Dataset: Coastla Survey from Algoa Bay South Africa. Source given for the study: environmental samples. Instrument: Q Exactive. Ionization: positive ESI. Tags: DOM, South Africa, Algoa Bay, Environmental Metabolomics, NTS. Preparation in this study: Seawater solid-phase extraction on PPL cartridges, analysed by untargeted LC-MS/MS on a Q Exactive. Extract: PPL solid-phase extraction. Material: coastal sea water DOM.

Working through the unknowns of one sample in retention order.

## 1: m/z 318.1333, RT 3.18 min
172.0757 2 C11H10NO+ (C6H10O4 lost)
174.0914 6 C11H12NO+ (C6H8O4 lost)
202.1221 3 C13H16NO+ (C4H4O4 lost)
212.1059 2
226.1226 14 C15H16NO+ (C2H4O4 lost)
230.1177 3 C14H16NO2+ (C3H4O3 lost)
244.1326 8
272.1309 6
274.1478 2
290.1385 33 C16H20NO4+ (CO lost)
300.1236 20 C17H18NO4+ (H2O lost)
300.1622 3
301.1190 4
318.1353 100 C17H20NO5+ (precursor)
Result: Ion C17H20NO5+, likely [M+H]+ of C17H19NO5; structure open.

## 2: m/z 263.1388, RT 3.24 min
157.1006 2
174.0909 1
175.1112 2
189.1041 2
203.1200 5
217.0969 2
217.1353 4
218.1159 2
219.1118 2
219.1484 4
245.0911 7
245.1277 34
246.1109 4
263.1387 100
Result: Composition C14H19N2O3+; not identified further. A better scan would help confirm this.

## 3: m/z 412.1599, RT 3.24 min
215.1064 26 C14H15O2+ (C5H11NO7 lost)
241.1225 25 C16H17O2+ (C3H9NO7 lost)
271.0971 26 C16H15O4+ (C3H11NO5 lost)
313.1066 24 C18H17O5+ (CH9NO4 lost)
313.1433 25
331.1173 45 C18H19O6+ (CH7NO3 lost)
341.1385 25
349.1281 29 C18H21O7+ (CH5NO2 lost)
359.1113 53
359.1493 42
377.1197 100
377.1693 35
394.1414 31
395.1318 60
Result: Ion C19H26NO9+, likely [M+NH4]+ of C19H22O9; structure open. A better scan would help confirm this.
